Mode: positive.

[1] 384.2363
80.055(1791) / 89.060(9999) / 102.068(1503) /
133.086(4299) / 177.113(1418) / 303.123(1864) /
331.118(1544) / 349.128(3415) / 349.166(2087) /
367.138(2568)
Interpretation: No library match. No confident formula. Small ions: 133.086 C6H13O3+, 89.060 C4H9O2+. Commonly read as 133.086 (polyethylene glycol unit), 89.060 (polyethylene glycol unit), though other structures fit. RT = 5.1 min

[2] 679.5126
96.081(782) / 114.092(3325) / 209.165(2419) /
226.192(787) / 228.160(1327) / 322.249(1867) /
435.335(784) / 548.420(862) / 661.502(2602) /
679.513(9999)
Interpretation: Best ion formula, uncertain: C36H67N6O6+. RT = 5.2 min.
Fragment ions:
  96.081 C6H10N+
  114.092 C6H12NO+
  209.165 C12H21N2O+
  226.192 C12H24N3O+
  228.160 C12H22NO3+
  322.249 C18H32N3O2+
  661.502 C36H65N6O5+ (loss of H2O)
  679.513 C36H67N6O6+ (precursor)

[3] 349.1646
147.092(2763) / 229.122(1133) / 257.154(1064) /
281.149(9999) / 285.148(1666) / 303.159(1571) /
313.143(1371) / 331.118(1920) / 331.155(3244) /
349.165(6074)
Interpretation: Ion C19H25O6+, likely [M+H]+ of C19H24O6; structure open. RT = 5.3 min

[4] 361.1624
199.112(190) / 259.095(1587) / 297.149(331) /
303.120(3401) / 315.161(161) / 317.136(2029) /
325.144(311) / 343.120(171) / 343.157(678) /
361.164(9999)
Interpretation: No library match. Candidate ion formulas, none certain: C18H26NaO6+, score 0.08. RT = 5.0 min

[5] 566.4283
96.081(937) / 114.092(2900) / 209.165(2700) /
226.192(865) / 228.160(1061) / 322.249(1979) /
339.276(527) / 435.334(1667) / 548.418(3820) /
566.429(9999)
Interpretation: Tentatively O=C1CCCCCNC(=O)CCCCCNC(=O)CCCCCNC(=O)CCCCCNC(=O)CCCCCN1 (C30H55N5O5, [M+H]+). RT = 4.9 min.
Fragment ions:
  96.081 C6H10N+
  114.092 C6H12NO+
  209.165 C12H21N2O+
  226.192 C12H24N3O+
  228.160 C12H22NO3+
  322.249 C18H32N3O2+
  339.276 C18H35N4O2+
  435.334 C24H43N4O3+
  548.418 C30H54N5O4+ (loss of H2O)
  566.429 C30H56N5O5+ (precursor)
Structure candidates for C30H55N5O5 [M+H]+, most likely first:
  O=C1CCCCCNC(=O)CCCCCNC(=O)CCCCCNC(=O)CCCCCNC(=O)CCCCCN1: 0.58
  none of these: 0.42

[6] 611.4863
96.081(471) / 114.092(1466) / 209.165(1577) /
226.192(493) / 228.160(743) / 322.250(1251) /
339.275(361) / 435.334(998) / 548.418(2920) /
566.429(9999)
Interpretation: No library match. No confident formula. Losses from the precursor: C2H7N to 566.429. Small ions: 114.092 C6H12NO+. RT = 4.9 min

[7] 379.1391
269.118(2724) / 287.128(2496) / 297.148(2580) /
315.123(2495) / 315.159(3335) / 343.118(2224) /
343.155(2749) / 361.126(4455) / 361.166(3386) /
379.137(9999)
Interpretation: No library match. No confident formula. Losses from the precursor: 2 H2O to 343.118, CH2O2 + H2O to 315.123. RT = 5.1 min

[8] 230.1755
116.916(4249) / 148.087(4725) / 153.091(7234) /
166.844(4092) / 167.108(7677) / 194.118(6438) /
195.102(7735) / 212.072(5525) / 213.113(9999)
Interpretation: Best ion formula, uncertain: C12H24NO3+. RT = 4.9 min

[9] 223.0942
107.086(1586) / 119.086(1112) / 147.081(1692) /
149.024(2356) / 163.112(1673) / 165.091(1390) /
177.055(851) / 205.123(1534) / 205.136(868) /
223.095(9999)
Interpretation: Best ion formula, uncertain: C10H16NaO4+. RT = 5.1 min.
Fragment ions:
  107.086 C8H11+
  119.086 C9H11+
  147.081 C10H11O+ (loss of H5NaO3)
  165.091 C10H13O2+ (loss of H3NaO2)
  223.095 C10H16NaO4+ (precursor)

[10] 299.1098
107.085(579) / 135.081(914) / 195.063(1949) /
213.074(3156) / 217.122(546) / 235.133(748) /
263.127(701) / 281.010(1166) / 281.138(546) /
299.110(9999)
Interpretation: Best ion formula, uncertain: C12H20NaO7+. A better scan would help confirm this. RT = 5.0 min.
Fragment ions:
  107.085 C8H11+
  135.081 C9H11O+
  195.063 C8H12NaO4+
  213.074 C8H14NaO5+ (loss of C4H6O2)
  299.110 C12H20NaO7+ (precursor)
Structure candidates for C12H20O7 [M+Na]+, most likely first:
  3R-[3R-(3R-Hydroxybutyryloxy)-butyryloxy)buteric acid, CC(O)CC(=O)OC(C)CC(=O)OC(C)CC(=O)O: 0.11
  none of these: 0.89

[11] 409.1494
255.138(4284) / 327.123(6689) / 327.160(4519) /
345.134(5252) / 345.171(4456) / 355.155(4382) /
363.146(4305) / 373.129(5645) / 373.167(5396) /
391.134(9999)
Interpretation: Ion C20H25O9+, likely [M+H]+ of C20H24O9; structure open. RT = 5.1 min.
Fragment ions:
  255.138 C17H19O2+
  327.123 C19H19O5+ (loss of CH6O4)
  345.134 C19H21O6+ (loss of CH2O2 + H2O)
  373.129 C20H21O7+ (loss of 2 H2O)
Structure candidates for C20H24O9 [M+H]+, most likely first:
  CC1C(=O)OC2C(O)C34C5CC(C(C)(C)C)C36CC(=O)OC6OC4(C(=O)O5)C12O: 0.13
  CC1=CC(=O)C(O)C2(C)C1CC1OC(=O)C(O)C3(O)C(C)C4(O)C(=O)OCC13C42: 0.10
  Eurycomanone, C=C1C(O)C2(O)OCC34C(CC5C(C)=CC(=O)C(O)C5(C)C23)OC(=O)C(O)C14O: 0.06
  CC1C(=O)OC2CC34C5OC(=O)C3(OC3OC(=O)C(O)C34C(C(C)(C)C)C5O)C21: 0.03
  none of these: 0.68

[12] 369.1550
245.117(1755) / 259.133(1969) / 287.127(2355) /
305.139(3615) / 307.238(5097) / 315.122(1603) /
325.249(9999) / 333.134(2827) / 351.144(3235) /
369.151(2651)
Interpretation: Best ion formula, uncertain: C18H25O8+. RT = 5.2 min.
Fragment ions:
  245.117 C15H17O3+
  259.133 C16H19O3+
  287.127 C17H19O4+ (loss of CH6O4)
  305.139 C17H21O5+ (loss of CH2O2 + H2O)
  315.122 C18H19O5+ (loss of 3 H2O)
  333.134 C18H21O6+ (loss of 2 H2O)
  351.144 C18H23O7+ (loss of H2O)
  369.151 C18H25O8+ (precursor)

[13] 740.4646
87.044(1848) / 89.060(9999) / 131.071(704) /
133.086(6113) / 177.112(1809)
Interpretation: Likely HO-PEG16-OH, OCCOCCOCCOCCOCCOCCOCCOCCOCCOCCOCCOCCOCCOCCOCCOCCO (C32H66O17, [M+NH4]+). RT = 5.0 min.
Fragment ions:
  87.044 C4H7O2+
  89.060 C4H9O2+ from *CCOCCO
  131.071 C6H11O3+
  133.086 C6H13O3+ from *CCOCCOCCO
  177.112 C8H17O4+ from *CCOCCOCCOCCO
Structure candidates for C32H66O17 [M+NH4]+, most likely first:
  HO-PEG16-OH, OCCOCCOCCOCCOCCOCCOCCOCCOCCOCCOCCOCCOCCOCCOCCOCCO: 0.83
  none of these: 0.17

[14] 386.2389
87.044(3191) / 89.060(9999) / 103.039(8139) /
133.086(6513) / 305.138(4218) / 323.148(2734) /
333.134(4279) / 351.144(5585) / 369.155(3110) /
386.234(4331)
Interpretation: Ion C16H36NO9+, likely [M+NH4]+ of C16H32O9; structure open. RT = 5.1 min.
Fragment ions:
  87.044 C4H7O2+
  89.060 C4H9O2+
  103.039 C4H7O3+
  133.086 C6H13O3+

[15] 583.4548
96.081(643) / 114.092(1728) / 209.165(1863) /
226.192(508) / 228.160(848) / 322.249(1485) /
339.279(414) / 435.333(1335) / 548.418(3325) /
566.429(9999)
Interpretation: Ion C30H59N6O5+, likely [M+NH4]+ of C30H55N5O5; structure open. RT = 4.9 min.
Fragment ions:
  96.081 C6H10N+
  114.092 C6H12NO+
  209.165 C12H21N2O+
  226.192 C12H24N3O+
  228.160 C12H22NO3+
  322.249 C18H32N3O2+
  435.333 C24H43N4O3+
  548.418 C30H54N5O4+ (loss of H2O + NH3)
  566.429 C30H56N5O5+ (loss of NH3)
Structure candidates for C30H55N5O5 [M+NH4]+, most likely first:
  O=C1CCCCCNC(=O)CCCCCNC(=O)CCCCCNC(=O)CCCCCNC(=O)CCCCCN1: 0.49
  none of these: 0.51

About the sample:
Source given for the study: environmental samples
Acquired on: Q-Exactive
Preparation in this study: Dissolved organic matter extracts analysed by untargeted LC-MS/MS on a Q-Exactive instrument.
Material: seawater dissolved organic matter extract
Method: Q-Exactive LC-MS/MS
Title: DOM Scripps Pier - 02162016
MassIVE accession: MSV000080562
